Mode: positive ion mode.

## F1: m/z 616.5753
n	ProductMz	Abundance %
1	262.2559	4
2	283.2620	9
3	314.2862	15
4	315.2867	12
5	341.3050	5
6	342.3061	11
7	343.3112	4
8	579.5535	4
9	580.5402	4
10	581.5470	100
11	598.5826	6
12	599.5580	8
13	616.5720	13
Ion formula probably C37H76NO5+. The selected precursor is its M+2 isotope peak. Observed at 8.5 min.

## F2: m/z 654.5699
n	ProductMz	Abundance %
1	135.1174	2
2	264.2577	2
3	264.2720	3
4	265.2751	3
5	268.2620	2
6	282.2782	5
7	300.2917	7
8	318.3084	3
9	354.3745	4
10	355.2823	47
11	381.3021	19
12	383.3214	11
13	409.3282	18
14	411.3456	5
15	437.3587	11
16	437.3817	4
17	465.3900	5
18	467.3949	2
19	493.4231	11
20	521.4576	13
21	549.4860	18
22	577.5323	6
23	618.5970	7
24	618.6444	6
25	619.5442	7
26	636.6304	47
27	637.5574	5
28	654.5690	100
Ion formula probably C39H76NO6+. This scan alone may not settle the call. Observed at 8.5 min.

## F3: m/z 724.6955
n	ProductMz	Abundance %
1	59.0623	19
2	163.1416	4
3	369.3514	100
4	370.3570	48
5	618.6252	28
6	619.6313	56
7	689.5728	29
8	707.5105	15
Ion formula probably C49H90NO2+. This scan alone may not settle the call. (p = 0.75). Observed at 8.8 min.
Annotated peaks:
- 369.3514 = C27H45+

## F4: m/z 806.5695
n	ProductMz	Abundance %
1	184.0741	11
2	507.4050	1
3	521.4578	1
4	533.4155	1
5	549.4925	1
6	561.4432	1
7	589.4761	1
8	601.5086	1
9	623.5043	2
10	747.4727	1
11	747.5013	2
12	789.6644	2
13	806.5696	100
Probably PC 38:6, C46H80NO8P, as [M+H]+. (p = 0.79). Observed at 8.8 min.
Annotated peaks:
- 184.0741 = C5H15NO4P+
- 507.4050 = C31H55O5+
- 521.4578 = C33H61O4+
- 533.4155 = C33H58O3P+
- 561.4432 = C35H62O3P+
- 589.4761 = C37H66O3P+
- 747.5013 = C43H72O8P+ (C3H9N lost)
- 806.5696 = precursor

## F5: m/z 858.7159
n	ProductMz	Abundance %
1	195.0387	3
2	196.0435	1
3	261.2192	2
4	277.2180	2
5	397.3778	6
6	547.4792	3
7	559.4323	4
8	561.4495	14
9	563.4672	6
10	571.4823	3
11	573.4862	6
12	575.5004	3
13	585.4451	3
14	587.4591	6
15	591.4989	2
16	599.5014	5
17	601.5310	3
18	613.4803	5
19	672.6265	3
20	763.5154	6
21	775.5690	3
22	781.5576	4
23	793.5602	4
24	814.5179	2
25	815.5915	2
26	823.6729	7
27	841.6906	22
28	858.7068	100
Precursor loses NH3 to 841.6906. Formula: undetermined. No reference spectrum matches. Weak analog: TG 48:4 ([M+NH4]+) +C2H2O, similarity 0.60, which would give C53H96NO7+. Observed at 8.9 min.

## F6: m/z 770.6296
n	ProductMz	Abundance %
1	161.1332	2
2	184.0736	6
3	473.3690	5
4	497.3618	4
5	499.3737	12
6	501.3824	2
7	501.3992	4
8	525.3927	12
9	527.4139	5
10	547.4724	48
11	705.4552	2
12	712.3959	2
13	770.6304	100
Ion formula probably C48H84NO6+. Observed at 9.1 min.
Annotated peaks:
- 161.1332 = C12H17+
- 184.0736 = C9H12O4+•
- 497.3618 = C32H49O4+
- 525.3927 = C34H53O4+
- 527.4139 = C34H55O4+
- 547.4724 = C35H63O4+
- 770.6304 = precursor

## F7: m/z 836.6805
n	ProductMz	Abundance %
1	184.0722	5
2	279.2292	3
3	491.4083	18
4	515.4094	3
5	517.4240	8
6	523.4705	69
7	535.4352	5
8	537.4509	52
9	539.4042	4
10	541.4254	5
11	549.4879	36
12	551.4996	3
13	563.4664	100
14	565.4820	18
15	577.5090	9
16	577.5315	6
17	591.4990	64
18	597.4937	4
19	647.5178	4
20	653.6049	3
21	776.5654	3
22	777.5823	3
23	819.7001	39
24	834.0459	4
Ion formula probably C53H90NO6+. Observed at 9.3 min.
Annotated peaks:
- 491.4083 = C31H55O4+
- 517.4240 = C33H57O4+
- 523.4705 = C33H63O4+
- 535.4352 = C33H59O5+
- 537.4509 = C33H61O5+
- 541.4254 = C35H57O4+
- 549.4879 = C35H65O4+
- 563.4664 = C35H63O5+
- 565.4820 = C35H65O5+
- 591.4990 = C37H67O5+

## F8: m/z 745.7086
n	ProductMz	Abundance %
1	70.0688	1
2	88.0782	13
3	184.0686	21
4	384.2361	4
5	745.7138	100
Ion formula probably C49H93O4+. This scan alone may not settle the call. Observed at 9.3 min.

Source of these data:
Organism or sample type: Homo sapiens
Method: positive mode
Material: serum
Treatment: aromatase inhibitor therapy
Clinical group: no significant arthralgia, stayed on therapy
Time: 3 months
Study: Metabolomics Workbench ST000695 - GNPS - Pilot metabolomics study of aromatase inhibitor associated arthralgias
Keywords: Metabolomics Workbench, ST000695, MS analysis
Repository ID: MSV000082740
